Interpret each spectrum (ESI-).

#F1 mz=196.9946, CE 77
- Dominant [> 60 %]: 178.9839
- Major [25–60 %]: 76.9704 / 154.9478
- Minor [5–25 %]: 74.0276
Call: Likely inorganic or metal-containing ion. A better scan would help confirm this. Retention 9.6 min.

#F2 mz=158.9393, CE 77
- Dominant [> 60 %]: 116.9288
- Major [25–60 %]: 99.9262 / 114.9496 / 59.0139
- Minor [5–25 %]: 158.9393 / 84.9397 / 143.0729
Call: Likely inorganic or metal-containing ion. Retention 9.6 min.

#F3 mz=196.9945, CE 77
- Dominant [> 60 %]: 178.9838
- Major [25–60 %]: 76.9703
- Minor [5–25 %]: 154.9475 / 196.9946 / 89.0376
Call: Likely inorganic or metal-containing ion. A better scan would help confirm this. Retention 9.6 min.

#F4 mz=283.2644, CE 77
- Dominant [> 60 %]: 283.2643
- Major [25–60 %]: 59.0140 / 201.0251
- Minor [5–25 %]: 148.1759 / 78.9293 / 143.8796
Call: Likely formula C18H36O2 ([M-H]-, ion C18H35O2-). The spectrum may be mixed. Retention 9.6 min.

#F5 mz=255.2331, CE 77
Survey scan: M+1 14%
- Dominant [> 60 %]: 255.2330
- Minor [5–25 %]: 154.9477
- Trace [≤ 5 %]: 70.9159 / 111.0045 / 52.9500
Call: Composition C16H31O2-; not identified further. Retention 9.6 min.

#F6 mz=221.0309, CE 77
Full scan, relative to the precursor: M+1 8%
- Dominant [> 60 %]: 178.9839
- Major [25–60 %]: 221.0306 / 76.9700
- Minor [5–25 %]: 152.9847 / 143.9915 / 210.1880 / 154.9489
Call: Likely inorganic or metal-containing ion. Retention 9.6 min.

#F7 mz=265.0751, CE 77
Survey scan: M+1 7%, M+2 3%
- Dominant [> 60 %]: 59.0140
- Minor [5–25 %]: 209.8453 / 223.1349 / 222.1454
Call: Ion formula probably C10H17O6S-. A better scan would help confirm this. Retention 9.6 min.
Peaks: m/z 59.0140 C2H3O2-

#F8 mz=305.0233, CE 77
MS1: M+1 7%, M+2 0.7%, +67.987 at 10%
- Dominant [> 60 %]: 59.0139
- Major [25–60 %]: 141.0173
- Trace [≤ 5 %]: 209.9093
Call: Probably not a sample metabolite as such: salt cluster ion, C8H12O8Na3-. A better scan would help confirm this. Retention 9.6 min.

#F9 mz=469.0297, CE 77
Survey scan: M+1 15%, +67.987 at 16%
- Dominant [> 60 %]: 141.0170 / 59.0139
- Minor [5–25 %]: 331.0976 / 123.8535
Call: Probably not a sample metabolite as such: salt cluster ion, C12H18O12Na5-. A better scan would help confirm this. Retention 9.6 min.

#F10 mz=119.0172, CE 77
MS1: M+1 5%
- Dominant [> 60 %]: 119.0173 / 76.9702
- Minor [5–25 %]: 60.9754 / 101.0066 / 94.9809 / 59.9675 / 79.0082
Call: Ion formula probably C4H7O2S-. Retention 9.6 min.
Peaks: m/z 60.9754 CHOS- (loss of C3H6O); m/z 76.9702 CHO2S- (loss of C3H6); m/z 101.0066 C4H5OS- (loss of H2O); m/z 119.0173 C4H7O2S- precursor

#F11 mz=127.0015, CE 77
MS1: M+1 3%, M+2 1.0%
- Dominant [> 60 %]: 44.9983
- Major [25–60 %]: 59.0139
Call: Probably not a sample metabolite as such: salt cluster ion, C3H4O4Na-. A better scan would help confirm this. Retention 9.6 min.

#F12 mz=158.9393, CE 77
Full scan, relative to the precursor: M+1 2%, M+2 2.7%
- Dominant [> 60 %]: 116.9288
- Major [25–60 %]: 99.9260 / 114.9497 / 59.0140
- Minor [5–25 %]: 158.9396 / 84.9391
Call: Likely inorganic or metal-containing ion. Retention 9.6 min.

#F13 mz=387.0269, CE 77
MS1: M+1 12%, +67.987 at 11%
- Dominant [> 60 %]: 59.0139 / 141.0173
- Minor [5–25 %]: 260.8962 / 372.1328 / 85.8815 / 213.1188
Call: Probably not a sample metabolite as such: salt cluster ion, C10H15O10Na4-. A better scan would help confirm this. Retention 9.6 min.

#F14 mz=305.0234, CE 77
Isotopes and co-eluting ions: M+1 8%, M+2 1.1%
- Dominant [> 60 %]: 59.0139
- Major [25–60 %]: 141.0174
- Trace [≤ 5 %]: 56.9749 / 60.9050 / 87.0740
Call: Probably not a sample metabolite as such: salt cluster ion, C8H12O8Na3-. A better scan would help confirm this. Retention 9.6 min.

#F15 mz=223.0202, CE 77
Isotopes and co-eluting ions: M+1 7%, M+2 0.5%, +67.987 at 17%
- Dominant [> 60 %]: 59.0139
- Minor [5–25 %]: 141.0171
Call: Probably not a sample metabolite as such: salt cluster ion, C6H9O6Na2-. A better scan would help confirm this. Retention 9.6 min.

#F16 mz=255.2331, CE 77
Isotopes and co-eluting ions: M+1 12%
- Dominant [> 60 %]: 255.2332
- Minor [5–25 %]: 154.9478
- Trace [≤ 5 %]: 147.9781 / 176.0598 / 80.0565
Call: Composition C16H31O2-; not identified further. Retention 9.6 min.

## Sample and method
Organism: Escherichia coli
Mass spectrometer: Thermo Orbitrap Exploris 240
Material: bacterial cell pellet
Dose: 4x MIC
Strain: clinical isolate
Time: 0 h
Title: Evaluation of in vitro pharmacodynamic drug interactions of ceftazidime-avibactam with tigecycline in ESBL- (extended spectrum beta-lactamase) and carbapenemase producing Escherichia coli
